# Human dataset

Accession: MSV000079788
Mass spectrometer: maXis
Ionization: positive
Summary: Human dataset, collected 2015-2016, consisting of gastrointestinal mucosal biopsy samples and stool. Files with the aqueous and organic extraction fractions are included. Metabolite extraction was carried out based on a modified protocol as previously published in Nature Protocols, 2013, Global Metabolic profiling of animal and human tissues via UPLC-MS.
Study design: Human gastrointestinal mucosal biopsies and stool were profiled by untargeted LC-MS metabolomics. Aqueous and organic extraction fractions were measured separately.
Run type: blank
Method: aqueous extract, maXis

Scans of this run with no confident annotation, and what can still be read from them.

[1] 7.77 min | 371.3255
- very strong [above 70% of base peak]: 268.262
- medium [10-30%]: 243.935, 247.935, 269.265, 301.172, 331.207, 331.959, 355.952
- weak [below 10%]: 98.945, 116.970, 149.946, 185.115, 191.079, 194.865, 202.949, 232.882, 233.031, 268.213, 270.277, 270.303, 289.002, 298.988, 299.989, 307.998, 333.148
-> Best ion formula, uncertain: C21H43N2O3+. Some main peaks are unassigned, so the spectrum may be mixed.

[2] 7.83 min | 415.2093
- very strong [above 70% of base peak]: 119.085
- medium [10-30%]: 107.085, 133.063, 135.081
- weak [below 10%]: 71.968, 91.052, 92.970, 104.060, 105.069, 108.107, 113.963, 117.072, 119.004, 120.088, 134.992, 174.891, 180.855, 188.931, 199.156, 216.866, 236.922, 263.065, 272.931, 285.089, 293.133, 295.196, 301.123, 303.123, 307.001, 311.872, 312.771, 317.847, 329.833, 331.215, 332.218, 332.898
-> Likely formula C24H30O6 ([M+H]+, ion C24H31O6+). This scan alone may not settle the call.
Peak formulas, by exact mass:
105.069: C8H9+
107.085: C8H11+
119.085: C9H11+
133.063: C9H9O+
134.992: C3H3O6+
135.081: C9H11O+
301.123: C21H17O2+
303.123: C17H19O5+

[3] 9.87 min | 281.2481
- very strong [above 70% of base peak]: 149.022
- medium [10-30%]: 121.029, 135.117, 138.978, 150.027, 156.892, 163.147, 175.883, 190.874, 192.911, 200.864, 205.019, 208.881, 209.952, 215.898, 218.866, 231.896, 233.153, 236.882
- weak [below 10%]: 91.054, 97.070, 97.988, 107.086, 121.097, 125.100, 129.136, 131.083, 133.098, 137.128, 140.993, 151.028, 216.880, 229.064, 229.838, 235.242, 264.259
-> Best ion formula, uncertain: C18H33O2+. This scan alone may not settle the call. Some main peaks are unassigned, so the spectrum may be mixed.

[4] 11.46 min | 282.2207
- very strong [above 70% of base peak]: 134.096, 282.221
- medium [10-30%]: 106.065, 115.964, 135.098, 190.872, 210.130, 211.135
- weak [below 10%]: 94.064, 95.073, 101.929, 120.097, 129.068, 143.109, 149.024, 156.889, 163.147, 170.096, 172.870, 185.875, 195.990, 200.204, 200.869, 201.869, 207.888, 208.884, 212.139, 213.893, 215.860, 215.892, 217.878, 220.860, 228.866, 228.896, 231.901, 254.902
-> Likely DBDPA, CC(C)(C)c1ccc(Nc2ccc(C(C)(C)C)cc2)cc1 or a close isomer (C20H27N, [M+H]+). Class: Benzene and substituted derivatives.
Candidates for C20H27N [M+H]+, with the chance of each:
0.43 DBDPA, CC(C)(C)c1ccc(Nc2ccc(C(C)(C)C)cc2)cc1
0.15 N-phenyl-4-(2,4,4-trimethylpentan-2-yl)aniline, CC(C)(C)CC(C)(C)c1ccc(Nc2ccccc2)cc1
0.42 none of these
Peak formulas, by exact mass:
94.064: C6H8N+
106.065: C7H8N+
134.096: C9H12N+
163.147: C12H19+
170.096: C12H12N+
282.221: precursor

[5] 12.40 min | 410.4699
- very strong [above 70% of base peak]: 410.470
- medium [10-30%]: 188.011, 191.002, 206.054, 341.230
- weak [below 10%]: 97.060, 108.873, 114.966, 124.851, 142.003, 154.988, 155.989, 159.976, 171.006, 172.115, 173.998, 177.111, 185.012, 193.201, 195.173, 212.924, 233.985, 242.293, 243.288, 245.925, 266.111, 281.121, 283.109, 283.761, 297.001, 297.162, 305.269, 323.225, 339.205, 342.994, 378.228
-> Best ion formula, uncertain: C28H60N+. This scan alone may not settle the call.

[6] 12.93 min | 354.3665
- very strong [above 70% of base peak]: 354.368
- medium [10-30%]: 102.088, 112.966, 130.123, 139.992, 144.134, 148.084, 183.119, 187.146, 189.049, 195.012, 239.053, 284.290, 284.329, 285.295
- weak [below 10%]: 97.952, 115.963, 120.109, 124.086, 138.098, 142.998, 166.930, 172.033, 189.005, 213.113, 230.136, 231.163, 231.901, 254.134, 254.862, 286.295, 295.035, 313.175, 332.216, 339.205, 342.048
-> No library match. No formula scored well.

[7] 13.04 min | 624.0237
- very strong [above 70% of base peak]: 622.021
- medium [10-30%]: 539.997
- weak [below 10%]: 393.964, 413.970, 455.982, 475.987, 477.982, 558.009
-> Reads as inorganic or metal-containing ion. This scan alone may not settle the call.

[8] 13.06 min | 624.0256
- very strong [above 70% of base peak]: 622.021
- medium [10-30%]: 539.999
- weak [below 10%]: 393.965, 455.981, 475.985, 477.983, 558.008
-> Reads as inorganic or metal-containing ion. This scan alone may not settle the call.

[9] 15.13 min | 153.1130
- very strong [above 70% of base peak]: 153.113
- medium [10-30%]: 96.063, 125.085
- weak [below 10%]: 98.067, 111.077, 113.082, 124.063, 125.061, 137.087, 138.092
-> Best ion formula, uncertain: C7H13N4+.

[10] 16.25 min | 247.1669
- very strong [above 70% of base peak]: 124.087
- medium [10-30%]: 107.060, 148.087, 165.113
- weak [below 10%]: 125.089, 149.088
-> Best ion formula, uncertain: C12H19N6+.
Peak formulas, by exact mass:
107.060: C6H7N2+
124.087: C6H10N3+
148.087: C8H10N3+ (C4H9N3 lost)
165.113: C8H13N4+ (C4H6N2 lost)

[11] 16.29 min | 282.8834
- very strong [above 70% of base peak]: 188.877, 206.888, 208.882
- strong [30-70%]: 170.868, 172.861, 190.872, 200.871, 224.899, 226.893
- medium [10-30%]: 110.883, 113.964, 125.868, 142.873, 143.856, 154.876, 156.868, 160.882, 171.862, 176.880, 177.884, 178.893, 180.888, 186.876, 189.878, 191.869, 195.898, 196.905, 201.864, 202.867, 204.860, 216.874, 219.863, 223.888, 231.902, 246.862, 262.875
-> Reads as inorganic or metal-containing ion. This scan alone may not settle the call.

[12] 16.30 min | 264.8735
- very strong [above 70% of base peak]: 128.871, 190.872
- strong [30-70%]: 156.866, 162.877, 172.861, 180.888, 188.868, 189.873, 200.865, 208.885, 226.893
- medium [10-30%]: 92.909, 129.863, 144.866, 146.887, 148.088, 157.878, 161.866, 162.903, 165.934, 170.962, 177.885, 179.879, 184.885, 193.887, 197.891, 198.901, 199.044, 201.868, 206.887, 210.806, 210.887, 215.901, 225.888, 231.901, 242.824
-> Reads as inorganic or metal-containing ion. This scan alone may not settle the call.

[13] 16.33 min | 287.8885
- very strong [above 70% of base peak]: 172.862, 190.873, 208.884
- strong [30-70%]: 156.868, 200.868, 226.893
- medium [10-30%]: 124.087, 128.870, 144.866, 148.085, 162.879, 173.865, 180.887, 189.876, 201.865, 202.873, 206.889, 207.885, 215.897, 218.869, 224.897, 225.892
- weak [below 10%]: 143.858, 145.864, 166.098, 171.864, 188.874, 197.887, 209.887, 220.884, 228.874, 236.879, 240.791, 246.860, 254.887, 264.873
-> Reads as inorganic or metal-containing ion.

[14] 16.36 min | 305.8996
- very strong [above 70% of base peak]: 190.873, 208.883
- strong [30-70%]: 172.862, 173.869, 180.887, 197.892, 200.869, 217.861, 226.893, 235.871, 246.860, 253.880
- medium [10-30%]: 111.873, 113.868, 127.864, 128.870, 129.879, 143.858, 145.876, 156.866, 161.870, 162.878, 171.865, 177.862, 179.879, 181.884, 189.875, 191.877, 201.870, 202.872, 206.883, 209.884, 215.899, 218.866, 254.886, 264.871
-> Reads as inorganic or metal-containing ion.

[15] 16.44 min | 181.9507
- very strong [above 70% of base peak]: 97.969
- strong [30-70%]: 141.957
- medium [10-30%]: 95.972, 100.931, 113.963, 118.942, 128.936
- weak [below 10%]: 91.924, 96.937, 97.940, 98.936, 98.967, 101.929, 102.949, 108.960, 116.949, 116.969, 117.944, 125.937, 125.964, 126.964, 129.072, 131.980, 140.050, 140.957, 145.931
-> Reads as inorganic or metal-containing ion.

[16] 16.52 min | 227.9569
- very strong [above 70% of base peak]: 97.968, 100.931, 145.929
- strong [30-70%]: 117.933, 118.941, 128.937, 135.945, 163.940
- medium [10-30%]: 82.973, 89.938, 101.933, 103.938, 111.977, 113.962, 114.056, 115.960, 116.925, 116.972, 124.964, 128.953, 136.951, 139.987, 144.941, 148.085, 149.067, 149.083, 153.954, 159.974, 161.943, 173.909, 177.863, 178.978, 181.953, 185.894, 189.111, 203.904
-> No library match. No formula scored well. Neutral losses: CH2O2 to 181.953, CH2O2 + H2O to 163.940.
